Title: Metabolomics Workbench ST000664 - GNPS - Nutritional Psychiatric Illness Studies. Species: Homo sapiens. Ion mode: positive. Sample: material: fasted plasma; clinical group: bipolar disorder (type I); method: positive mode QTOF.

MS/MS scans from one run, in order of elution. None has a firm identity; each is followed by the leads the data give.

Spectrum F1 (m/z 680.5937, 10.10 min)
abundant [30-100%]	369.3519 [C27H45+]
less abundant [5-30%]	295.2264 [C18H31O3+] / 607.3865 / 663.4509 / 663.5662
Call: [M+NH4]+ of C45H74O3; a weak lead is CCCc1oc(CCCCCCCCC(=O)OC2CCC3(C)C(=CCC4C3CCC3(C)C(C(C)CCCC(C)C)CCC43)C2)c(C)c1C or something close to it. Class: Steroids and steroid derivatives. (p = 0.52)

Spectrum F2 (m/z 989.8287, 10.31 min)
abundant [30-100%]	989.8263 [C63H109N2O6+ precursor]
less abundant [5-30%]	904.7418 [C58H98NO6+ loss of C5H11N]
low abundance [0-5%]	59.0632 / 907.7448 / 929.6758
Call: Best ion formula, uncertain: C63H109N2O6+. Another ion of the same compound would help confirm this. (p = 0.78)

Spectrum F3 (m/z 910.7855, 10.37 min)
abundant [30-100%]	910.7811 [C58H104NO6+ precursor]
less abundant [5-30%]	563.5010 [C36H67O4+] / 589.5155 [C38H69O4+] / 630.6143 [C46H78+•] / 828.7104 [C52H94NO6+ loss of C6H10] / 892.8416 / 893.7552 [C58H101O6+ loss of NH3]
low abundance [0-5%]	262.2525 [C18H32N+] / 264.2684 [C18H34N+] / 287.2373 [C20H31O+] / 565.5166 [C36H69O4+] / 577.5179 [C37H69O4+] / 587.5057 [C38H67O4+] / 591.5347 [C38H71O4+] / 601.5156 [C39H69O4+] / 611.4971 / 612.6024 / 613.5184 [C40H69O4+] / 623.5023 [C41H67O4+] / 625.5203 [C41H69O4+] / 628.5971 / 637.5164 [C42H69O4+] / 651.5333 [C43H71O4+]
Call: Ion formula C58H104NO6+; adduct and structure open. Class: Glycerolipids. (p = 0.99)

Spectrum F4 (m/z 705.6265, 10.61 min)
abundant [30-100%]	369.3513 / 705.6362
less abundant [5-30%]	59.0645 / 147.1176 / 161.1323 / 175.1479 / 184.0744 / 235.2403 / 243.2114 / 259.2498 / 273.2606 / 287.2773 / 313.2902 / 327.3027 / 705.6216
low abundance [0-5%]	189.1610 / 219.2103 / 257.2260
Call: Low-mass fragments fit 161.1323 C12H17+, 147.1176 C11H15+.

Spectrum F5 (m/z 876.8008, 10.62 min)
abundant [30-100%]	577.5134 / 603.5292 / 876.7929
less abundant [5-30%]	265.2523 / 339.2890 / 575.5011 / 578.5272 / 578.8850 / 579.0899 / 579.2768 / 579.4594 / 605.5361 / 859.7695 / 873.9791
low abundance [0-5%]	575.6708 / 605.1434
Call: Ion formula C55H106NO6+; adduct and structure open. This scan alone may not settle the call.

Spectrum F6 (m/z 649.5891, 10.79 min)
abundant [30-100%]	649.5895 [C45H77O2+ precursor]
less abundant [5-30%]	361.3093 [C24H41O2+] / 369.3497 [C27H45+] / 373.3118 [C25H41O2+]
low abundance [0-5%]	81.0712 [C6H9+] / 123.1186 / 189.1628 [C14H21+] / 203.1803 [C15H23+] / 243.2061 / 259.2423 [C19H31+] / 273.2589 [C20H33+] / 279.2289 / 287.2776 / 301.2866 / 315.2946 / 319.2617 [C21H35O2+] / 333.2816 [C22H37O2+] / 347.2972 [C23H39O2+] / 355.3312 / 387.3217 / 401.3423 [C27H45O2+] / 427.3582 [C29H47O2+] / 429.3689 / 441.3727 [C30H49O2+] / 631.5717
Call: A weak lead: CE 18:2, C45H76O2, [M+H]+. (p = 0.56)

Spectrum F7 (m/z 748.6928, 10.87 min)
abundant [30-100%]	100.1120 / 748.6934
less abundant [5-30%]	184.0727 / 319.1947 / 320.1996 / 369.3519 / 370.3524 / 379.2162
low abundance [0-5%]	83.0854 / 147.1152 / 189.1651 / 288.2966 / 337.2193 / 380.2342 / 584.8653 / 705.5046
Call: Best ion formula, uncertain: C51H90NO2+.

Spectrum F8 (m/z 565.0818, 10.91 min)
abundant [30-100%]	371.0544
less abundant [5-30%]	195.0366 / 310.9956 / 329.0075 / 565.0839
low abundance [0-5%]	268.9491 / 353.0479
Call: Ranked ion formulas (unconfirmed): C27H22N2O8PS+ (100% of fragment height).

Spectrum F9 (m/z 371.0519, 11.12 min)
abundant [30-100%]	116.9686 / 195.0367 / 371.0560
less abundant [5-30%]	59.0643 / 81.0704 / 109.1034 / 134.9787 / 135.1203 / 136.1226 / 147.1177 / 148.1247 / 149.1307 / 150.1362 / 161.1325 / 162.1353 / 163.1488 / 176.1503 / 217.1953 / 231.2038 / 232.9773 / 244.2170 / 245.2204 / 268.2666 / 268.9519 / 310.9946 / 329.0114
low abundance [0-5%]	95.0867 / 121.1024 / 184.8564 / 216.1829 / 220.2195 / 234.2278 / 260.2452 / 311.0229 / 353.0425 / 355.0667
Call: Likely metal adduct ion. This scan alone may not settle the call. (p = 0.72)

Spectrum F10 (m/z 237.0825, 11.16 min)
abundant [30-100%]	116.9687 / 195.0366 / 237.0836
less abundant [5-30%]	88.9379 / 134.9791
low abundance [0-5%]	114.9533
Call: Probably not a sample metabolite as such: calcium adduct ion, CaC8H21O3S+. (p = 0.93)

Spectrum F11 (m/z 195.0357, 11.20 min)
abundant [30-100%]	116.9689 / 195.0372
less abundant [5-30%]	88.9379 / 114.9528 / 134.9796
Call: Likely inorganic or metal-containing ion. (p = 0.80)

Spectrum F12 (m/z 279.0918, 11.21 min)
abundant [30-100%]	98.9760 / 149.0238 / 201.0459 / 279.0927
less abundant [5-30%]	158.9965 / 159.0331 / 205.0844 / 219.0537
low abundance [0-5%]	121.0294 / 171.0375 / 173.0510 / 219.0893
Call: Ion formula C18H16OP+; adduct and structure open.

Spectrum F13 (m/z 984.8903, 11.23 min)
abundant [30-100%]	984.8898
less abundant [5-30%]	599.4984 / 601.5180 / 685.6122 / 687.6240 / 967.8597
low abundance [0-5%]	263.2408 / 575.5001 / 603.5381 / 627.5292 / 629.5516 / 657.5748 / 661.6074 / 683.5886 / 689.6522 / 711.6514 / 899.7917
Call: Ion formula C63H118NO6+; adduct and structure open.

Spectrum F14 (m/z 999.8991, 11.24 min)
abundant [30-100%]	914.8233 [C58H108NO6+ loss of C5H11N] / 999.9041 [C63H119N2O6+ precursor]
low abundance [0-5%]	59.0624 / 601.5222 [C39H69O4+] / 602.5203 / 604.4987 [C37H66NO5+] / 630.5356 / 699.6274 / 700.6321 / 701.6510 / 702.6393 [C45H84NO4+] / 982.8880 [C63H116NO6+ loss of NH3]
Call: Best ion formula, uncertain: C63H119N2O6+. Another ion of the same compound would help confirm this. (p = 0.72)

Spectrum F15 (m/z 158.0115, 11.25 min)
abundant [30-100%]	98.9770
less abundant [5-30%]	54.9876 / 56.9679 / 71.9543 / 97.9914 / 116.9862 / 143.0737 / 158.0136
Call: Likely inorganic or metal-containing ion. (p = 0.80)
